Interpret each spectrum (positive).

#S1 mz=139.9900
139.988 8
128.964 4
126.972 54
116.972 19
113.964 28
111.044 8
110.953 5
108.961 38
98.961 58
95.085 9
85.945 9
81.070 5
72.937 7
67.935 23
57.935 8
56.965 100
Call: Reads as inorganic or metal-containing ion. Elutes at 14.5 min.

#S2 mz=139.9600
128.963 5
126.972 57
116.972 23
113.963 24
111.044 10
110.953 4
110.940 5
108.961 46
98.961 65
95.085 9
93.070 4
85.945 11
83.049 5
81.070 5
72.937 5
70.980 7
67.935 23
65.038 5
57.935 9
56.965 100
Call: Reads as inorganic or metal-containing ion. Elutes at 14.5 min.

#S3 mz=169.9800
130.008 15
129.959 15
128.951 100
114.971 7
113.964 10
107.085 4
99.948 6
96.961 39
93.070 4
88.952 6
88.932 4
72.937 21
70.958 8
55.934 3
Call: Reads as inorganic or metal-containing ion. Elutes at 14.6 min.

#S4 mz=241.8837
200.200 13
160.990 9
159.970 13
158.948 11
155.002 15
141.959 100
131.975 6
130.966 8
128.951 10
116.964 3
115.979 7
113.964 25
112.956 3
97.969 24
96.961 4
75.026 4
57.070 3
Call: Reads as inorganic or metal-containing ion. Elutes at 14.8 min.

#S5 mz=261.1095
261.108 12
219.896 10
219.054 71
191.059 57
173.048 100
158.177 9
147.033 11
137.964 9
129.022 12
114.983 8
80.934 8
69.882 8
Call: Tentative composition C15H17O4+. This scan alone may not settle the call. Much of the strong signal is not assigned to this ion. Elutes at 14.7 min.

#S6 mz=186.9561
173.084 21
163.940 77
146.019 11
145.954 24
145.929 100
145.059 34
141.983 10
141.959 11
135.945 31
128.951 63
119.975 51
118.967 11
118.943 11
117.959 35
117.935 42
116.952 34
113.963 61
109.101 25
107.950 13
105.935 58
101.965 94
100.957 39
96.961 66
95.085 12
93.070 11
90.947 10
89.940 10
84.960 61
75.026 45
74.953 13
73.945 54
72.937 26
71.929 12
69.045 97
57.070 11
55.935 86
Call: Reads as inorganic or metal-containing ion. Elutes at 14.8 min.

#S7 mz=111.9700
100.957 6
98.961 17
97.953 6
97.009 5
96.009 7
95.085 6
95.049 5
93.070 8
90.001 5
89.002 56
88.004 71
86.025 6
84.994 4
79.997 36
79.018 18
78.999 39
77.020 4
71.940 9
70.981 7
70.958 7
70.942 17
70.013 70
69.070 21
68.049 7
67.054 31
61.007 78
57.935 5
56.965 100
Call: Not annotated. Elutes at 14.7 min.

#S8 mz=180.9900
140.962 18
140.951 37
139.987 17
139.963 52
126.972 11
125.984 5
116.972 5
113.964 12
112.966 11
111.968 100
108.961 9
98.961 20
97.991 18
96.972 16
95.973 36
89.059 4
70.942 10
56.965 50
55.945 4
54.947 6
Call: Reads as inorganic or metal-containing ion. Elutes at 14.7 min.

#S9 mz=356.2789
250.189 6
249.185 94
177.091 48 C11H13O2+
176.119 33
175.111 5 C12H15O+
162.100 7
161.096 100 C11H13O+
160.124 5
133.101 6 C10H13+
118.078 16
Call: Tentatively 1,4-bis(2-tert-butylperoxypropan-2-yl)benzene, CC(C)(C)OOC(C)(C)c1ccc(C(C)(C)OOC(C)(C)C)cc1 (C20H34O4, [M+NH4]+). Elutes at 14.7 min.
Candidates for C20H34O4 [M+NH4]+, with the chance of each: 1,4-bis(2-tert-butylperoxypropan-2-yl)benzene, CC(C)(C)OOC(C)(C)c1ccc(C(C)(C)OOC(C)(C)C)cc1: 0.57; not listed: 0.43

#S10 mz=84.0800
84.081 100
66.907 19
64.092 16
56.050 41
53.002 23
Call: Tentative composition C5H10N+. Elutes at 14.6 min.

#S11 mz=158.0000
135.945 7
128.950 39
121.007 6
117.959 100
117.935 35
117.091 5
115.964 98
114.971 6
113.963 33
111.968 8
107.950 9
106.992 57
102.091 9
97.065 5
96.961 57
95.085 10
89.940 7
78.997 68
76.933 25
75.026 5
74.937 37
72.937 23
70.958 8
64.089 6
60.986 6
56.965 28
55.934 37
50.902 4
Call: Reads as inorganic or metal-containing ion. This scan alone may not settle the call. Elutes at 14.6 min.

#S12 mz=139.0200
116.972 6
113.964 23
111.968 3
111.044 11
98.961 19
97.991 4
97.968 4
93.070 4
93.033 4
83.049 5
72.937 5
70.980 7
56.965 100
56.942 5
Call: Reads as inorganic or metal-containing ion. Elutes at 14.8 min.

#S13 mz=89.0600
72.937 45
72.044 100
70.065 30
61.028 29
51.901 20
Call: Precursor loses C2H4 to 61.028. Low-mass fragments fit 61.028 C2H5O2+. Elutes at 14.7 min.

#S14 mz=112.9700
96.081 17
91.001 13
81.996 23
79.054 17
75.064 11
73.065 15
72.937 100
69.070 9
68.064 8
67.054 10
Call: Reads as inorganic or metal-containing ion. This scan alone may not settle the call. Elutes at 14.6 min.

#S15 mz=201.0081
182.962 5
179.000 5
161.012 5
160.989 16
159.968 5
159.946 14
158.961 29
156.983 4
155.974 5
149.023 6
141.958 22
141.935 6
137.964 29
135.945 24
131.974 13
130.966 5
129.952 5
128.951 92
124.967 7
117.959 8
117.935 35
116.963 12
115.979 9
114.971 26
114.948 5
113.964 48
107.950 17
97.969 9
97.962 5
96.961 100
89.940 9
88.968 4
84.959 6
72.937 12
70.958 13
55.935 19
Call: Reads as inorganic or metal-containing ion. Elutes at 14.7 min.

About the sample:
Listed for the study as a whole: Bacteria, Fungi
Acquired on: Q Exactive Plus
Study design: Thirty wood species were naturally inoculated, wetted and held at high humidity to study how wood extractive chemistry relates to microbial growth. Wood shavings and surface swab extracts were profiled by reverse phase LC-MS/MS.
Sample: material: surface swab extract (ethanol) of wetted wood coupon; method: reverse phase LC-MS/MS, Q Exactive Plus; extract: ethanol swab extract
Study: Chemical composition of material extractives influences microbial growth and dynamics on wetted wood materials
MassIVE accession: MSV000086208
